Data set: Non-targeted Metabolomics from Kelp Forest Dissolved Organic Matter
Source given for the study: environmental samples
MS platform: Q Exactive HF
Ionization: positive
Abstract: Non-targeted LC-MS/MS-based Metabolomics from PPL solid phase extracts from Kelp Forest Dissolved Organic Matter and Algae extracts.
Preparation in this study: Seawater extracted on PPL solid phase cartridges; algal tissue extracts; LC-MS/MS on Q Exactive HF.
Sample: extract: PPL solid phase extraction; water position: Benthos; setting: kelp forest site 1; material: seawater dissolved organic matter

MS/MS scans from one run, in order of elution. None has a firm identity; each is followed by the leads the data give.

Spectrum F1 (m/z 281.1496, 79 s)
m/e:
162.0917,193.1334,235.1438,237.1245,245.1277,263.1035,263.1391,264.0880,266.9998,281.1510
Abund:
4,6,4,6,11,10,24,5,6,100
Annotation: Ion formula probably C14H21N2O4+. (p = 0.80).
Peak formulas, by exact mass: 162.0917 = C10H12NO+; 193.1334 = C11H17N2O+ (loss of C3H4O3); 235.1438 = C13H19N2O2+ (loss of CH2O2); 237.1245 = C12H17N2O3+ (loss of C2H4O); 263.1391 = C14H19N2O3+ (loss of H2O); 281.1510 = C14H21N2O4+ precursor
Candidates for C14H20N2O4 [M+H]+, with the chance of each: O=C(O)CCCCCCCC(=O)Nc1ncccc1O (in silico) (6%); CCC(C)C(N=Cc1c(CO)cnc(C)c1O)C(=O)O (4%); other (90%)

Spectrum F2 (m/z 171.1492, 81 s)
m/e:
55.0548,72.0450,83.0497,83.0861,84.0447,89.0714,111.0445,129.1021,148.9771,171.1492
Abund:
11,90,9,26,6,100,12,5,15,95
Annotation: Tentatively 3-Cyclohexyl-1,1-dimethylurea, CN(C)C(=O)NC1CCCCC1 (C9H18N2O, [M+H]+). (p = 0.52).
Peak formulas, by exact mass: 55.0548 = C4H7+; 72.0450 = C3H6NO+ (loss of C6H13N); 83.0497 = C5H7O+ (loss of C4H12N2); 83.0861 = C6H11+ (loss of C3H8N2O); 84.0447 = C4H6NO+ (loss of C5H13N); 89.0714 = C3H9N2O+ (loss of C6H10); 129.1021 = C6H13N2O+ (loss of C3H6); 171.1492 = C9H19N2O+ precursor
Candidates for C9H18N2O [M+H]+, with the chance of each: 3-Cyclohexyl-1,1-dimethylurea, CN(C)C(=O)NC1CCCCC1 (52%); other (48%)

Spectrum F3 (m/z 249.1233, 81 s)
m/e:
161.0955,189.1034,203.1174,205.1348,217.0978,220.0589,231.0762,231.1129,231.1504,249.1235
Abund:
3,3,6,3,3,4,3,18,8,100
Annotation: Composition C13H17N2O3+; not identified further. A better scan would help confirm this. (p = 0.93).
Peak formulas, by exact mass: 189.1034 = C11H13N2O+ (loss of C2H4O2); 205.1348 = C12H17N2O+ (loss of CO2); 217.0978 = C12H13N2O2+ (loss of CH4O); 231.1129 = C13H15N2O2+ (loss of H2O); 249.1235 = C13H17N2O3+ precursor

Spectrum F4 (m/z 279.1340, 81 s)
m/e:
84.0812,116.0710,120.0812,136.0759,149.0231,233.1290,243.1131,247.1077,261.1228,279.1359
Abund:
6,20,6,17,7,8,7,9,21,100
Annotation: Ion C14H19N2O4+, likely [M+H]+ of C14H18N2O4; structure open. (p = 0.90).
Peak formulas, by exact mass: 84.0812 = C5H10N+; 116.0710 = C5H10NO2+; 120.0812 = C8H10N+; 136.0759 = C8H10NO+; 149.0231 = C8H5O3+; 233.1290 = C13H17N2O2+ (loss of CH2O2); 243.1131 = C14H15N2O2+ (loss of 2 H2O); 247.1077 = C13H15N2O3+ (loss of CH4O); 279.1359 = C14H19N2O4+ precursor
Candidates for C14H18N2O4 [M+H]+, with the chance of each: tyrosyl-proline, NC(Cc1ccc(O)cc1)C(=O)N1CCCC1C(=O)O (12%); other (88%)

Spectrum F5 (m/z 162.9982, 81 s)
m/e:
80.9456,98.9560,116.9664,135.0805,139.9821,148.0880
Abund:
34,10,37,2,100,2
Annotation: Likely inorganic or metal-containing ion. (p = 0.80)

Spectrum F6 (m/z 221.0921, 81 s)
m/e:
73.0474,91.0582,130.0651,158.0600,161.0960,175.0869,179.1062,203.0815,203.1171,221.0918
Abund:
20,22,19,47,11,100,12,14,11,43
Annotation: Ion C11H13N2O3+, likely [M+H]+ of C11H12N2O3; structure open. (p = 0.87).
Peak formulas, by exact mass: 130.0651 = C9H8N+ (loss of C2H5NO3); 158.0600 = C10H8NO+ (loss of CH5NO2); 175.0869 = C10H11N2O+ (loss of CH2O2); 203.0815 = C11H11N2O2+ (loss of H2O); 221.0918 = C11H13N2O3+ precursor
Candidates for C11H12N2O3 [M+H]+, with the chance of each: Oxindolylalanine, NC(CC1C(=O)Nc2ccccc21)C(=O)O (47%); O=C(O)C1CC2c3ccccc3NOC2N1 (4%); other (49%)

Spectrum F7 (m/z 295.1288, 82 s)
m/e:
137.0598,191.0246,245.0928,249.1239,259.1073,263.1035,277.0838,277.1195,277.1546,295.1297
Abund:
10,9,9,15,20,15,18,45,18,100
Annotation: Ion C14H19N2O5+, likely [M+H]+ of C14H18N2O5; structure open. (p = 0.72).
Peak formulas, by exact mass: 137.0598 = C8H9O2+; 245.0928 = C13H13N2O3+ (loss of CH6O2); 249.1239 = C13H17N2O3+ (loss of CH2O2); 263.1035 = C13H15N2O4+ (loss of CH4O); 277.1195 = C14H17N2O4+ (loss of H2O); 295.1297 = C14H19N2O5+ precursor

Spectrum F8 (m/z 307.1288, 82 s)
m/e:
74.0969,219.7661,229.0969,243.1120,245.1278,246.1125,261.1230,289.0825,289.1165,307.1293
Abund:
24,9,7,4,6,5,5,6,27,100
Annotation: Ion formula probably C15H19N2O5+. A better scan would help confirm this.

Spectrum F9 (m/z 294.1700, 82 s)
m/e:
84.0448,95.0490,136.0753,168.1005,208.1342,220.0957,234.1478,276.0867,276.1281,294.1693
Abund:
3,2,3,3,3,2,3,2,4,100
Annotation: Ion formula probably C16H24NO4+. A better scan would help confirm this.

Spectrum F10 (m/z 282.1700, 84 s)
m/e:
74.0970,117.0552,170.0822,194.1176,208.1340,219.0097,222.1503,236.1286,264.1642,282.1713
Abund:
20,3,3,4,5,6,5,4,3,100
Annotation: Ion C15H24NO4+, likely [M+H]+ of C15H23NO4; structure open. (p = 0.72).
Peak formulas, by exact mass: 74.0970 = C4H12N+; 117.0552 = C5H9O3+; 170.0822 = C8H12NO3+; 194.1176 = C11H16NO2+ (loss of C4H8O2); 208.1340 = C12H18NO2+ (loss of C3H6O2); 222.1503 = C13H20NO2+ (loss of C2H4O2); 236.1286 = C13H18NO3+ (loss of C2H6O); 282.1713 = C15H24NO4+ precursor

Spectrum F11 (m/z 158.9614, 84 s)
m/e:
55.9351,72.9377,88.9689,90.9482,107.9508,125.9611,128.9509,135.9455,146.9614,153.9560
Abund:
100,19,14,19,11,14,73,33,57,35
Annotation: Likely inorganic or metal-containing ion. (p = 0.80)

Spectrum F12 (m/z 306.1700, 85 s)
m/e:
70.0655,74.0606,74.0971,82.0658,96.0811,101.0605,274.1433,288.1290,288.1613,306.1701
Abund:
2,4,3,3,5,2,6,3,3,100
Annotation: Composition C17H24NO4+; not identified further. Class: Tropane alkaloids. (p = 1.00).
Peak formulas, by exact mass: 70.0655 = C4H8N+; 74.0606 = C3H8NO+; 74.0971 = C4H12N+; 82.0658 = C5H8N+; 96.0811 = C6H10N+; 101.0605 = C5H9O2+; 306.1701 = C17H24NO4+ precursor

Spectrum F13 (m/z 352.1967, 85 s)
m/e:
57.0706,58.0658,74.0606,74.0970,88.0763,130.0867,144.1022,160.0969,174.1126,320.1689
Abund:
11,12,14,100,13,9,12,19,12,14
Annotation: Ion C15H30NO8+, likely [M+H]+ of C15H29NO8; structure open. Class: Organooxygen compounds. A better scan would help confirm this. (p = 0.91).
Peak formulas, by exact mass: 57.0706 = C4H9+; 58.0658 = C3H8N+; 74.0606 = C3H8NO+; 74.0970 = C4H12N+; 88.0763 = C4H10NO+; 130.0867 = C6H12NO2+; 144.1022 = C7H14NO2+; 160.0969 = C7H14NO3+; 174.1126 = C8H16NO3+

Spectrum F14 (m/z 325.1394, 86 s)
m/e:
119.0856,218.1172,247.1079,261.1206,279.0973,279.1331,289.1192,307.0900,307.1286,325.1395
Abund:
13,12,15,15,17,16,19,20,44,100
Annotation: Ion C15H21N2O6+, likely [M+H]+ of C15H20N2O6; structure open. (p = 0.72).
Peak formulas, by exact mass: 119.0856 = C9H11+; 218.1172 = C13H16NO2+; 247.1079 = C13H15N2O3+ (loss of C2H6O3); 289.1192 = C15H17N2O4+ (loss of 2 H2O); 325.1395 = C15H21N2O6+ precursor

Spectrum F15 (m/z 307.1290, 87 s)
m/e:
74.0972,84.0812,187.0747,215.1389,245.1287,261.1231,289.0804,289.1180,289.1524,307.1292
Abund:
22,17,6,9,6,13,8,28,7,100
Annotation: Ion formula probably C15H19N2O5+. (p = 0.85).
Peak formulas, by exact mass: 74.0972 = C4H12N+; 84.0812 = C5H10N+; 245.1287 = C14H17N2O2+ (loss of CH2O3); 261.1231 = C14H17N2O3+ (loss of CH2O2); 289.1180 = C15H17N2O4+ (loss of H2O); 307.1292 = C15H19N2O5+ precursor
Candidates for C15H18N2O5 [M+H]+, with the chance of each: COc1ccc(CCN2C(=O)NC(CCC(=O)O)C2=O)cc1 (12%); other (88%)

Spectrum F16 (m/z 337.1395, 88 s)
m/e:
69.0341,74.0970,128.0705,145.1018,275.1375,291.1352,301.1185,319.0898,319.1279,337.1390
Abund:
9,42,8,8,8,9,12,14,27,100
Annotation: Composition C16H21N2O6+; not identified further. A better scan would help confirm this. (p = 0.93).
Peak formulas, by exact mass: 69.0341 = C4H5O+; 74.0970 = C4H12N+; 128.0705 = C6H10NO2+; 145.1018 = C11H13+; 291.1352 = C15H19N2O4+ (loss of CH2O2); 301.1185 = C16H17N2O4+ (loss of 2 H2O); 337.1390 = C16H21N2O6+ precursor

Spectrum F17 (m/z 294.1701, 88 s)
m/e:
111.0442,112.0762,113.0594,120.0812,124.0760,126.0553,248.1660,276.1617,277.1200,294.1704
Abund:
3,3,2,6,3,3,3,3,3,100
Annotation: Ion formula probably C16H24NO4+. (p = 0.86).
Peak formulas, by exact mass: 111.0442 = C6H7O2+; 112.0762 = C6H10NO+; 113.0594 = C6H9O2+; 120.0812 = C8H10N+; 124.0760 = C7H10NO+; 126.0553 = C6H8NO2+; 248.1660 = C15H22NO2+ (loss of CH2O2); 294.1704 = C16H24NO4+ precursor

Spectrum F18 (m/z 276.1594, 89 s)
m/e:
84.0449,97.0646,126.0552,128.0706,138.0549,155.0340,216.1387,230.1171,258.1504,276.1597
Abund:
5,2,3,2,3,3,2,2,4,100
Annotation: Ion formula probably C16H22NO3+. (p = 0.90).
Peak formulas, by exact mass: 84.0449 = C4H6NO+; 97.0646 = C6H9O+; 126.0552 = C6H8NO2+; 128.0706 = C6H10NO2+; 138.0549 = C7H8NO2+; 216.1387 = C14H18NO+ (loss of C2H4O2); 258.1504 = C16H20NO2+ (loss of H2O); 276.1597 = C16H22NO3+ precursor

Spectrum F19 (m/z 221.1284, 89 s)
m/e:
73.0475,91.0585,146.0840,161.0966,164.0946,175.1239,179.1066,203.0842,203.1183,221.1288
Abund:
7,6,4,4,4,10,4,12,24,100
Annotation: Ion formula probably C12H17N2O2+. (p = 0.82).
Peak formulas, by exact mass: 146.0840 = C9H10N2+•; 161.0966 = C11H13O+ (loss of CH4N2O); 164.0946 = C9H12N2O+•; 175.1239 = C11H15N2+ (loss of CH2O2); 179.1066 = C11H15O2+ (loss of CH2N2); 203.1183 = C12H15N2O+ (loss of H2O); 221.1288 = C12H17N2O2+ precursor

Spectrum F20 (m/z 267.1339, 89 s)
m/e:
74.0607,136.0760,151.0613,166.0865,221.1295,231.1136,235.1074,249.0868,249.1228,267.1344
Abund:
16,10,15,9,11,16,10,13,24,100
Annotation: Ion C13H19N2O4+, likely [M+H]+ of C13H18N2O4; structure open. (p = 0.88).
Peak formulas, by exact mass: 74.0607 = C3H8NO+; 136.0760 = C8H10NO+; 166.0865 = C9H12NO2+; 221.1295 = C12H17N2O2+ (loss of CH2O2); 231.1136 = C13H15N2O2+ (loss of 2 H2O); 235.1074 = C12H15N2O3+ (loss of CH4O); 267.1344 = C13H19N2O4+ precursor
Candidates for C13H18N2O4 [M+H]+, with the chance of each: H-Thr-Phe-OH, CC(O)C(N)C(=O)NC(Cc1ccccc1)C(=O)O (31%); COc1cc(OC)nc(C2CCCCC2C(=O)O)n1 (9%); jenamidine B, CC(=CC(C)O)C1=CC(=O)N2CCCC(=O)C2(O)N1 (3%); other (57%)

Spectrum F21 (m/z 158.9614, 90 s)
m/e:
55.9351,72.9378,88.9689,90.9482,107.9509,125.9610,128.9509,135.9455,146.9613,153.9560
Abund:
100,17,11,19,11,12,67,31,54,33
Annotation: Likely inorganic or metal-containing ion. (p = 0.80)

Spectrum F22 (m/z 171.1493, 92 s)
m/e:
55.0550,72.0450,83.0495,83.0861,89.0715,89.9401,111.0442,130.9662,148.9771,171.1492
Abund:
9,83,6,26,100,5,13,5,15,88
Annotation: Tentatively 3-Cyclohexyl-1,1-dimethylurea, CN(C)C(=O)NC1CCCCC1 (C9H18N2O, [M+H]+). (p = 0.52).
Peak formulas, by exact mass: 55.0550 = C4H7+; 72.0450 = C3H6NO+ (loss of C6H13N); 83.0495 = C5H7O+ (loss of C4H12N2); 83.0861 = C6H11+ (loss of C3H8N2O); 89.0715 = C3H9N2O+ (loss of C6H10); 171.1492 = C9H19N2O+ precursor
Candidates for C9H18N2O [M+H]+, with the chance of each: 3-Cyclohexyl-1,1-dimethylurea, CN(C)C(=O)NC1CCCCC1 (52%); other (48%)

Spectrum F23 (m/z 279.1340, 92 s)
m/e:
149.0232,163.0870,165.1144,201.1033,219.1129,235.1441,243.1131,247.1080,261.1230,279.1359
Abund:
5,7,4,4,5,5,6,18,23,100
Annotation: Ion C14H19N2O4+, likely [M+H]+ of C14H18N2O4; structure open. (p = 0.84).
Peak formulas, by exact mass: 149.0232 = C8H5O3+; 163.0870 = C9H11N2O+; 165.1144 = C10H15NO+•; 201.1033 = C12H13N2O+ (loss of C2H6O3); 219.1129 = C12H15N2O2+ (loss of C2H4O2); 235.1441 = C13H19N2O2+ (loss of CO2); 243.1131 = C14H15N2O2+ (loss of 2 H2O); 247.1080 = C13H15N2O3+ (loss of CH4O); 279.1359 = C14H19N2O4+ precursor

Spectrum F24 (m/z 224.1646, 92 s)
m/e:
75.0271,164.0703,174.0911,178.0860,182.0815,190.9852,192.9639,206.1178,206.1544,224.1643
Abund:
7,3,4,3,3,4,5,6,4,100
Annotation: Ion formula probably C13H22NO2+.

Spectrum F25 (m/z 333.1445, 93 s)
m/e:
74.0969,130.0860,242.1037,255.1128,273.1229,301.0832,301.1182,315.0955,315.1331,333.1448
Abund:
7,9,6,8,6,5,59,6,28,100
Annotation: Ion C17H21N2O5+, likely [M+H]+ of C17H20N2O5; structure open. (p = 0.84).
Peak formulas, by exact mass: 74.0969 = C4H12N+; 130.0860 = C6H12NO2+; 242.1037 = C11H16NO5+ (loss of C6H5N); 255.1128 = C15H15N2O2+ (loss of C2H6O3); 301.1182 = C16H17N2O4+ (loss of CH4O); 333.1448 = C17H21N2O5+ precursor

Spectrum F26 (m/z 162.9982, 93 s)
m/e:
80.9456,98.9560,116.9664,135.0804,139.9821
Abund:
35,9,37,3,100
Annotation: Likely inorganic or metal-containing ion. (p = 0.80)

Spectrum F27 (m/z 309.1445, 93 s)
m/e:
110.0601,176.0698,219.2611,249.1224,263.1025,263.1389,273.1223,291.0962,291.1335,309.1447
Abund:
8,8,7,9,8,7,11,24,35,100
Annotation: Ion C15H21N2O5+, likely [M+H]+ of C15H20N2O5; structure open.

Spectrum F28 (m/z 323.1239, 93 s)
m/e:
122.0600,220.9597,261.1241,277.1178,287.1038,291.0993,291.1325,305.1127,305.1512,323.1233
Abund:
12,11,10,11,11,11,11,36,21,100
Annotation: Ion C15H19N2O6+, likely [M+H]+ of C15H18N2O6; structure open. A better scan would help confirm this. (p = 0.75).
Peak formulas, by exact mass: 122.0600 = C7H8NO+; 261.1241 = C14H17N2O3+ (loss of CH2O3); 287.1038 = C15H15N2O4+ (loss of 2 H2O); 291.0993 = C14H15N2O5+ (loss of CH4O); 323.1233 = C15H19N2O6+ precursor

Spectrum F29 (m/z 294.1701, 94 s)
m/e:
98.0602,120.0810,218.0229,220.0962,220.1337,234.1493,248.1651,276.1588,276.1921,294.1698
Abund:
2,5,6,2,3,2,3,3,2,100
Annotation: Composition C16H24NO4+; not identified further. (p = 0.99).
Peak formulas, by exact mass: 98.0602 = C5H8NO+; 120.0810 = C8H10N+; 220.1337 = C13H18NO2+ (loss of C3H6O2); 234.1493 = C14H20NO2+ (loss of C2H4O2); 248.1651 = C15H22NO2+ (loss of CH2O2); 294.1698 = C16H24NO4+ precursor

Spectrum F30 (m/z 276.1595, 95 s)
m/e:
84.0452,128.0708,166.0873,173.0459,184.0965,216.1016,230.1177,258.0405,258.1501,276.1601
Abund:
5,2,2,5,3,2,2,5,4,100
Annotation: Ion formula probably C16H22NO3+. (p = 0.76).
Peak formulas, by exact mass: 84.0452 = C4H6NO+; 128.0708 = C6H10NO2+; 166.0873 = C9H12NO2+; 184.0965 = C9H14NO3+ (loss of C7H8); 216.1016 = C13H14NO2+ (loss of C3H8O); 230.1177 = C14H16NO2+ (loss of C2H6O); 258.1501 = C16H20NO2+ (loss of H2O); 276.1601 = C16H22NO3+ precursor

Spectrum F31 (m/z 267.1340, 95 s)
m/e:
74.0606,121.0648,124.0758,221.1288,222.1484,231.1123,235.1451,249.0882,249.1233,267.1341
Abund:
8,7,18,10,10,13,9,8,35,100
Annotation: Ion C13H19N2O4+, likely [M+H]+ of C13H18N2O4; structure open. (p = 0.73).
Peak formulas, by exact mass: 74.0606 = C3H8NO+; 121.0648 = C8H9O+; 124.0758 = C7H10NO+; 221.1288 = C12H17N2O2+ (loss of CH2O2); 249.1233 = C13H17N2O3+ (loss of H2O); 267.1341 = C13H19N2O4+ precursor
Candidates for C13H18N2O4 [M+H]+, with the chance of each: jenamidine B, CC(=CC(C)O)C1=CC(=O)N2CCCC(=O)C2(O)N1 (14%); other (86%)

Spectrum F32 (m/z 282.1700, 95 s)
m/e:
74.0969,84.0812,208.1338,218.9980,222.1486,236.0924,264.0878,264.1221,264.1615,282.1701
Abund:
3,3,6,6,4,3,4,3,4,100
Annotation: Ion C15H24NO4+, likely [M+H]+ of C15H23NO4; structure open.

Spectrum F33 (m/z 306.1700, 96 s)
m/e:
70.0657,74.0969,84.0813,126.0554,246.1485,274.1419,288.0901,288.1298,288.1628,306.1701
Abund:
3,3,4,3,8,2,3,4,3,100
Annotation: Ion formula probably C17H24NO4+.

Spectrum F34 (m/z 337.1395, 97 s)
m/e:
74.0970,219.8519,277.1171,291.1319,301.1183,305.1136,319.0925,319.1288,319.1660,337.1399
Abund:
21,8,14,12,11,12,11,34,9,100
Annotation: Ion formula probably C16H21N2O6+. (p = 0.60).
Peak formulas, by exact mass: 74.0970 = C4H12N+; 301.1183 = C16H17N2O4+ (loss of 2 H2O); 305.1136 = C15H17N2O5+ (loss of CH4O); 319.1288 = C16H19N2O5+ (loss of H2O); 337.1399 = C16H21N2O6+ precursor
